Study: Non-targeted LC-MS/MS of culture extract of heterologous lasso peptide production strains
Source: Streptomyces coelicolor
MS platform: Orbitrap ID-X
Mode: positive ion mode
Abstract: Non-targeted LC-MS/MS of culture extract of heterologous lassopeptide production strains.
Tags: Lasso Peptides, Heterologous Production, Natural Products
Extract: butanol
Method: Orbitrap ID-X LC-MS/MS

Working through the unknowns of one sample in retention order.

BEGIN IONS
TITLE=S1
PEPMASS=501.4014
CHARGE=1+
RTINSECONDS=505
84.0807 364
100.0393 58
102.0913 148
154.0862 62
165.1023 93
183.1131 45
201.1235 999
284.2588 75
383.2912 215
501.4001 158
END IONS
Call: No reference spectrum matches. Ranked ion formulas (unconfirmed): C26H53N4O5+ (score 0.68, explains 100%). The first would be C26H52N4O5 as [M+H]+. If C26H53N4O5+: peaks explained: 383.2912 C21H39N2O4+, 284.2588 C17H34NO2+, 201.1235 C9H17N2O3+, 183.1131 C9H15N2O2+, 165.1023 C9H13N2O+, 154.0862 C8H12NO2+, 102.0913 C5H12NO+, 100.0393 C4H6NO2+, 84.0807 C5H10N+.

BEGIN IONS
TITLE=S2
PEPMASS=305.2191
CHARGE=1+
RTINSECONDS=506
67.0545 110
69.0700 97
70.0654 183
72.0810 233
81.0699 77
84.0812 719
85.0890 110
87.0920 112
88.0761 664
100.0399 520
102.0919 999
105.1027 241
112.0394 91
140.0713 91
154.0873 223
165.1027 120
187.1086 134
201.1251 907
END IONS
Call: Likely formula C13H28N4O4 ([M+H]+, ion C13H29N4O4+).
Possible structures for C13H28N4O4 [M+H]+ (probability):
  NCCCCN(O)C(=O)CCC(=O)NCCCCCNO (in silico), p=15%
  NCCCCCN(O)C(=O)CCC(=O)NCCCCNO (in silico), p=5%
  none of these, p=80%
Annotated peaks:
  67.0545 C5H7+
  69.0700 C5H9+
  70.0654 C4H8N+
  72.0810 C4H10N+
  81.0699 C6H9+
  84.0812 C5H10N+
  87.0920 C4H11N2+
  88.0761 C4H10NO+
  100.0399 C4H6NO2+
  102.0919 C5H12NO+
  105.1027 C4H13N2O+
  112.0394 C5H6NO2+
  140.0713 C7H10NO2+
  154.0873 C8H12NO2+
  165.1027 C9H13N2O+
  187.1086 C8H15N2O3+

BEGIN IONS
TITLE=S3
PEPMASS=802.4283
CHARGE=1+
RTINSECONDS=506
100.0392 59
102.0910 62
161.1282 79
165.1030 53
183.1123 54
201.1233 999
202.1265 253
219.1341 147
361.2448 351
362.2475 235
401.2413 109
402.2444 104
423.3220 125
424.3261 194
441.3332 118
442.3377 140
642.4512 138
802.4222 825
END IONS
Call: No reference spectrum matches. No confident formula. Fragments with one fitting formula: 165.1030 C9H13N2O+, 100.0392 C4H6NO2+.

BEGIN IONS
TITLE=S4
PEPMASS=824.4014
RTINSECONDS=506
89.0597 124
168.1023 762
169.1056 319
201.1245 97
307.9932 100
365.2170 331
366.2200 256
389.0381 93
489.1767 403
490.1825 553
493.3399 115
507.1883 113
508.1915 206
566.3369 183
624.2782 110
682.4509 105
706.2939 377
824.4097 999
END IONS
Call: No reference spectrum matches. No confident formula. Fragments with one fitting formula: 168.1023 C9H14NO2+, 89.0597 C4H9O2+. Often a marker: 89.0597 (polyethylene glycol unit); isomers are possible.

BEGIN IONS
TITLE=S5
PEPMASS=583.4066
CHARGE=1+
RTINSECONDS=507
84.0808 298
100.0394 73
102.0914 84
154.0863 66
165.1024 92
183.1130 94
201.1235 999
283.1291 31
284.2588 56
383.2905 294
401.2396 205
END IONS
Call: Tentatively Bisu-14, O=C1CCCCCCCCCCCCC(=O)N(O)CCCCCNC(=O)CCC(=O)N(O)CCCCCNC(=O)C1 or a related isomer (C30H54N4O7, [M+H]+).
Possible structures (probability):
  tenacibactin H, CC(C)CCCCCCCCC(=O)N(O)CCCCCNC(=O)CCC(=O)N(O)CCCCCNC(=O)CCC(=O)O as [M+H-H2O]+, p=30%
  Bisu-14, O=C1CCCCCCCCCCCCC(=O)N(O)CCCCCNC(=O)CCC(=O)N(O)CCCCCNC(=O)C1 as [M+H]+, p=15%
  none of these, p=55%
Annotated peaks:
  84.0808 C5H10N+
  100.0394 C4H6NO2+
  102.0914 C5H12NO+
  154.0863 C8H12NO2+
  165.1024 C9H13N2O+
  183.1130 C9H15N2O2+
  201.1235 C9H17N2O3+
  284.2588 C17H34NO2+
  383.2905 C21H39N2O4+
  401.2396 C18H33N4O6+

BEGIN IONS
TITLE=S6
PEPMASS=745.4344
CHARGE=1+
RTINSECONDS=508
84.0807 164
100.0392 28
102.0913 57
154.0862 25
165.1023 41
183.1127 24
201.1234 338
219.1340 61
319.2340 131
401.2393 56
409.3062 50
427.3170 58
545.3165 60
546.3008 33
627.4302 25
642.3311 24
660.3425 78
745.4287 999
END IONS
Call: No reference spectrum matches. No confident formula. Fragments with one fitting formula: 165.1023 C9H13N2O+, 154.0862 C8H12NO2+, 102.0913 C5H12NO+, 100.0392 C4H6NO2+, 84.0807 C5H10N+. Often a marker: 84.0807 (lysine or pipecolate immonium); isomers are possible.

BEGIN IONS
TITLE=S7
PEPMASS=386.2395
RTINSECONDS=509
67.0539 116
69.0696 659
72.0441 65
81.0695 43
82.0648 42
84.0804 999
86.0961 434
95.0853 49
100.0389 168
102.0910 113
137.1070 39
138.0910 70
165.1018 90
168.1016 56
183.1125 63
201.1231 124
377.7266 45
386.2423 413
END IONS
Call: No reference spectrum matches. Ranked ion formulas (unconfirmed): C16H36NO9+ (score 0.33, explains 81%). Fragments with one fitting formula: 100.0389 C4H6NO2+, 86.0961 C5H12N+, 84.0804 C5H10N+, 72.0441 C3H6NO+, 69.0696 C5H9+, 67.0539 C5H7+. Often a marker: 86.0961 (leucine or isoleucine immonium), 84.0804 (lysine or pipecolate immonium); isomers are possible.

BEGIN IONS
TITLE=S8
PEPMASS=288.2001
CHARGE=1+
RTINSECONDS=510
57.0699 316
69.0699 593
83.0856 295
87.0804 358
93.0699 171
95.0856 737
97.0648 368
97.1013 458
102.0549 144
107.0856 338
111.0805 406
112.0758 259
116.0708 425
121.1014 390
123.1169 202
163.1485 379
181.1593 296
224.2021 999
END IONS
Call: Best ion formula, uncertain: C15H30NO2S+.
Annotated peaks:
  57.0699 C4H9+
  69.0699 C5H9+
  83.0856 C6H11+
  87.0804 C5H11O+
  93.0699 C7H9+
  95.0856 C7H11+
  97.0648 C6H9O+
  97.1013 C7H13+
  102.0549 C4H8NO2+
  107.0856 C8H11+
  111.0805 C7H11O+
  112.0758 C6H10NO+
  116.0708 C5H10NO2+
  121.1014 C9H13+
  123.1169 C9H15+
  163.1485 C12H19+
  181.1593 C12H21O+

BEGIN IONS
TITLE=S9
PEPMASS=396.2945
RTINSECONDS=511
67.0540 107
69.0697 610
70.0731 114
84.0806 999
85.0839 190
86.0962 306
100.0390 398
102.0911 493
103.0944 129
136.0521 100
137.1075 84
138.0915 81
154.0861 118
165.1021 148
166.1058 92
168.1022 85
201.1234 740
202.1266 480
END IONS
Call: Best ion formula, uncertain: C22H39N2O4+. What was isolated is the M+1 isotope of that ion.

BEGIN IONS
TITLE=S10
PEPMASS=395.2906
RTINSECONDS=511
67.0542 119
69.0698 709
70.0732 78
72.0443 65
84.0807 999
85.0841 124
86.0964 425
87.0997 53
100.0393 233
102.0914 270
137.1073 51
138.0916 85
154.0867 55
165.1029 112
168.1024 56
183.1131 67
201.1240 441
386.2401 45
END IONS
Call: Best ion formula, uncertain: C22H39N2O4+.
Annotated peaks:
  67.0542 C5H7+
  69.0698 C5H9+
  72.0443 C3H6NO+
  84.0807 C5H10N+
  86.0964 C5H12N+
  100.0393 C4H6NO2+
  102.0914 C5H12NO+
  137.1073 C8H13N2+
  138.0916 C8H12NO+
  154.0867 C8H12NO2+
  165.1029 C9H13N2O+
  168.1024 C9H14NO2+
  183.1131 C9H15N2O2+
  201.1240 C9H17N2O3+

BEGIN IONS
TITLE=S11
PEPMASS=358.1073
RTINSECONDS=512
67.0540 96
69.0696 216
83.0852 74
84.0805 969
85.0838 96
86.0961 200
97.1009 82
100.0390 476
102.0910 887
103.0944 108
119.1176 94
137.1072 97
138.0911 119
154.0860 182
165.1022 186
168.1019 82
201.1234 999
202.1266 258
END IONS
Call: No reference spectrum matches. Ranked ion formulas (unconfirmed): C14H20N3O6S+ (score 0.55, explains 93%). The first would be C14H19N3O6S as [M+H]+. If C14H20N3O6S+: peaks explained: 201.1234 C9H17N2O3+, 168.1019 C9H14NO2+, 165.1022 C9H13N2O+, 154.0860 C8H12NO2+, 138.0911 C8H12NO+, 137.1072 C8H13N2+, 119.1176 C5H15N2O+, 102.0910 C5H12NO+, 100.0390 C4H6NO2+, 97.1009 C7H13+, 86.0961 C5H12N+, 84.0805 C5H10N+, 83.0852 C6H11+, 69.0696 C5H9+, 67.0540 C5H7+.

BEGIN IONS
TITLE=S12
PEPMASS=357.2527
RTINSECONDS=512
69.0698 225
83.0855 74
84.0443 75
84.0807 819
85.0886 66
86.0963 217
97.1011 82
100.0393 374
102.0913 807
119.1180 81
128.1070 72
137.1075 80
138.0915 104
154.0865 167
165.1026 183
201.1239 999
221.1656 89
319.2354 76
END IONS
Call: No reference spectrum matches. No confident formula. Fragments with one fitting formula: 165.1026 C9H13N2O+, 154.0865 C8H12NO2+, 138.0915 C8H12NO+, 137.1075 C8H13N2+, 128.1070 C7H14NO+, 119.1180 C5H15N2O+, 102.0913 C5H12NO+, 100.0393 C4H6NO2+, 97.1011 C7H13+, 86.0963 C5H12N+, 84.0807 C5H10N+, 84.0443 C4H6NO+, 83.0855 C6H11+, 69.0698 C5H9+. Often a marker: 86.0963 (leucine or isoleucine immonium), 84.0807 (lysine or pipecolate immonium); isomers are possible.

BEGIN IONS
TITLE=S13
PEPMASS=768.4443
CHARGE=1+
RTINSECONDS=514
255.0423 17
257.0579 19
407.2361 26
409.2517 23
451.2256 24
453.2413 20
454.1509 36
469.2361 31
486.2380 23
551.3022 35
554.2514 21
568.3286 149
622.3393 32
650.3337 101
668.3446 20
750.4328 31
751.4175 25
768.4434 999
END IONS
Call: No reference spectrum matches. No confident formula. Losses from the precursor: NH3 to 751.4175, H2O to 750.4328.

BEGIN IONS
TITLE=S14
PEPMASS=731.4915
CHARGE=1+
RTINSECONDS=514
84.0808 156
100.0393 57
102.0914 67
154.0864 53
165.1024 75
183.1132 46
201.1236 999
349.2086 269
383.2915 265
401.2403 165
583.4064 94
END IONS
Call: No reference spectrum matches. No confident formula. Fragments with one fitting formula: 165.1024 C9H13N2O+, 154.0864 C8H12NO2+, 102.0914 C5H12NO+, 100.0393 C4H6NO2+, 84.0808 C5H10N+. Often a marker: 84.0808 (lysine or pipecolate immonium); isomers are possible.

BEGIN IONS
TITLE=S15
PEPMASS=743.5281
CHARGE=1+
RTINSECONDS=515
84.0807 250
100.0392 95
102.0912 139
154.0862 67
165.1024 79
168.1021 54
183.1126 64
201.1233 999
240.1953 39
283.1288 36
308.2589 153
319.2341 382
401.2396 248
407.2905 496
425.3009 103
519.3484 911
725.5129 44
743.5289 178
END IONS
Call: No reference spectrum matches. Ranked ion formulas (unconfirmed): C37H71N6O9+ (score 0.16, explains 97%). Fragments with one fitting formula: 165.1024 C9H13N2O+, 154.0862 C8H12NO2+, 102.0912 C5H12NO+, 100.0392 C4H6NO2+, 84.0807 C5H10N+. Often a marker: 84.0807 (lysine or pipecolate immonium); isomers are possible.

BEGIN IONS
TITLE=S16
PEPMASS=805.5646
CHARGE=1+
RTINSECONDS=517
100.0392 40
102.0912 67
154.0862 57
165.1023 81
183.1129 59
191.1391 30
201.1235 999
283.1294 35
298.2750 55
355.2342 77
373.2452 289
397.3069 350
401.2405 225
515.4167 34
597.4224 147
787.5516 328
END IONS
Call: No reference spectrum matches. No confident formula. Losses from the precursor: H2O to 787.5516. Fragments with one fitting formula: 165.1023 C9H13N2O+, 154.0862 C8H12NO2+, 102.0912 C5H12NO+.

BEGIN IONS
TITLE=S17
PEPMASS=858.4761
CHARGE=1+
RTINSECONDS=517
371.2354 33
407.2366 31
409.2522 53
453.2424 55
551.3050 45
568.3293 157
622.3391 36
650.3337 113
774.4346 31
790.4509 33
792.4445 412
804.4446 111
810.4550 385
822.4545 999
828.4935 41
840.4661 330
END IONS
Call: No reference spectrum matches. No confident formula. Losses from the precursor: H2O to 840.4661, 2 H2O to 822.4545, 3 H2O to 804.4446.

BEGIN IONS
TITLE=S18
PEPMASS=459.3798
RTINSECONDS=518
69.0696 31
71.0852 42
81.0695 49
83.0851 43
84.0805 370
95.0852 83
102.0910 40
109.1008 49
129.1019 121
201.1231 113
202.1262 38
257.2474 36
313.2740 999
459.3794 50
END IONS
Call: Likely formula C25H50N2O5 ([M+H]+, ion C25H51N2O5+).
Possible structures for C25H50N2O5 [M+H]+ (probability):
  CCCCCCCCCCCCCCCC(=O)OCC(O)COC(=O)C(N)CCCCN (in silico), p=10%
  none of these, p=90%
Annotated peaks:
  71.0852 C5H11+
  81.0695 C6H9+
  83.0851 C6H11+
  84.0805 C5H10N+
  95.0852 C7H11+
  102.0910 C5H12NO+
  109.1008 C8H13+
  129.1019 C6H13N2O+
  201.1231 C9H17N2O3+
  313.2740 C19H37O3+
  459.3794 C25H51N2O5+ precursor

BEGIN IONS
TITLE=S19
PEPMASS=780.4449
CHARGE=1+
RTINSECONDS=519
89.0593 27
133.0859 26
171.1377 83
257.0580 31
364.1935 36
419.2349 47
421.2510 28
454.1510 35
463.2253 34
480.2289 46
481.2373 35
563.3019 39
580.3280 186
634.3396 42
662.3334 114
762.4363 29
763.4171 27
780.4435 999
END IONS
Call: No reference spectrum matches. No confident formula. Losses from the precursor: NH3 to 763.4171. Fragments with one fitting formula: 133.0859 C6H13O3+, 89.0593 C4H9O2+.

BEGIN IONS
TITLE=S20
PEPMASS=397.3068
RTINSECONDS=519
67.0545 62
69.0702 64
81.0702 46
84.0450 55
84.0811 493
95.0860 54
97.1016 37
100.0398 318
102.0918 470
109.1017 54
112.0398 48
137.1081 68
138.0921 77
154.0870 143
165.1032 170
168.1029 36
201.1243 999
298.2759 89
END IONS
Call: Best ion formula, uncertain: C22H41N2O4+.
Annotated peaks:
  67.0545 C5H7+
  69.0702 C5H9+
  81.0702 C6H9+
  84.0450 C4H6NO+
  84.0811 C5H10N+
  95.0860 C7H11+
  100.0398 C4H6NO2+
  102.0918 C5H12NO+
  109.1017 C8H13+
  112.0398 C5H6NO2+
  137.1081 C8H13N2+
  138.0921 C8H12NO+
  154.0870 C8H12NO2+
  165.1032 C9H13N2O+
  201.1243 C9H17N2O3+

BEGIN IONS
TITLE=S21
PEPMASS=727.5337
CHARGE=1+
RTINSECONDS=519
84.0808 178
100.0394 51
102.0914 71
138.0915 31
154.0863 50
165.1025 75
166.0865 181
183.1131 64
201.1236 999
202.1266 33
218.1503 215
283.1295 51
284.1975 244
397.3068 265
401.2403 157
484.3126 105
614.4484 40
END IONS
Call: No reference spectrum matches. Ranked ion formulas (unconfirmed): C37H71N6O8+ (score 0.33, explains 97%). Fragments with one fitting formula: 165.1025 C9H13N2O+, 154.0863 C8H12NO2+, 102.0914 C5H12NO+, 100.0394 C4H6NO2+, 84.0808 C5H10N+. Often a marker: 84.0808 (lysine or pipecolate immonium); isomers are possible.

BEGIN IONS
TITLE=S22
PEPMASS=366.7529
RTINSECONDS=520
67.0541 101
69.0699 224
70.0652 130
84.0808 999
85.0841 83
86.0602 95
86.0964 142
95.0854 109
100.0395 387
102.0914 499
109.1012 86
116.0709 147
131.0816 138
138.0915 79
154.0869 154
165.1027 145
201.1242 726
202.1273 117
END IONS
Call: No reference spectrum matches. No confident formula. Fragments with one fitting formula: 165.1027 C9H13N2O+, 154.0869 C8H12NO2+, 138.0915 C8H12NO+, 131.0816 C5H11N2O2+, 116.0709 C5H10NO2+, 109.1012 C8H13+, 102.0914 C5H12NO+, 100.0395 C4H6NO2+, 95.0854 C7H11+, 86.0964 C5H12N+, 86.0602 C4H8NO+, 84.0808 C5H10N+, 70.0652 C4H8N+, 69.0699 C5H9+, 67.0541 C5H7+. Often a marker: 84.0808 (lysine or pipecolate immonium); isomers are possible.

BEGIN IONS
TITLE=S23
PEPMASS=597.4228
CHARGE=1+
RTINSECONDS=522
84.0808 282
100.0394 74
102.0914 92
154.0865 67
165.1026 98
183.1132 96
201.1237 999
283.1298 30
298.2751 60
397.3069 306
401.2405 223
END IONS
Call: Best ion formula, uncertain: C31H57N4O7+.
Annotated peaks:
  84.0808 C5H10N+
  100.0394 C4H6NO2+
  102.0914 C5H12NO+
  154.0865 C8H12NO2+
  165.1026 C9H13N2O+
  183.1132 C9H15N2O2+
  201.1237 C9H17N2O3+
  298.2751 C18H36NO2+
  397.3069 C22H41N2O4+
  401.2405 C18H33N4O6+

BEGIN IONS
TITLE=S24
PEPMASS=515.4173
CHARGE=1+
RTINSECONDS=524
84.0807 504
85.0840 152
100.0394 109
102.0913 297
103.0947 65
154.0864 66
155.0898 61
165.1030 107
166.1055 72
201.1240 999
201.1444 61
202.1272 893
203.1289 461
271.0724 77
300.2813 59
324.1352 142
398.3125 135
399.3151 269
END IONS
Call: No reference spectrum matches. No confident formula. Fragments with one fitting formula: 165.1030 C9H13N2O+, 154.0864 C8H12NO2+, 102.0913 C5H12NO+, 100.0394 C4H6NO2+, 84.0807 C5H10N+. Often a marker: 84.0807 (lysine or pipecolate immonium); isomers are possible.

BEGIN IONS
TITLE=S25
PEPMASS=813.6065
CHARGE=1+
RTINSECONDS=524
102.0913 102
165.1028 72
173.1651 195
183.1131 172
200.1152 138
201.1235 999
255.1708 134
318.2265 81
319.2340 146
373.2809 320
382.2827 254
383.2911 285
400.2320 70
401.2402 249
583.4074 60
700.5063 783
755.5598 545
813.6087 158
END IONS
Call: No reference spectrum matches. No confident formula. Fragments with one fitting formula: 173.1651 C9H21N2O+, 165.1028 C9H13N2O+, 102.0913 C5H12NO+.
